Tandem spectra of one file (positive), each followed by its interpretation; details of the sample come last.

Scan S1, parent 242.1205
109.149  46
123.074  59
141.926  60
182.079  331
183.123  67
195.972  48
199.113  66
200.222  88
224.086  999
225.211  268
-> Best ion formula, uncertain: C12H20NO2S+. Estimated probability 0.66. It comes off at 425 s.
Peak assignments: 224.086 = C12H16O2S+•

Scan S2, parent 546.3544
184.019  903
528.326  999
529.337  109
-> Composition C28H53NO7P+; not identified further. A better scan would help confirm this. Much of the strong signal is not assigned to this ion. It comes off at 428 s.

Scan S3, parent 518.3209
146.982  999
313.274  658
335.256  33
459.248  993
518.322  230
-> A weak lead: LPC 16:0, C24H50NO7P, [M+Na]+. Estimated probability 0.64. It comes off at 432 s.
Peak assignments: 518.322 = precursor | 459.248 = C21H41NaO7P+ (loss of C3H9N) | 313.274 = C19H37O3+ | 146.982 = C2H5NaO4P+

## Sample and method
Species: Homo sapiens
Instrument: LTQ Velos ETD
This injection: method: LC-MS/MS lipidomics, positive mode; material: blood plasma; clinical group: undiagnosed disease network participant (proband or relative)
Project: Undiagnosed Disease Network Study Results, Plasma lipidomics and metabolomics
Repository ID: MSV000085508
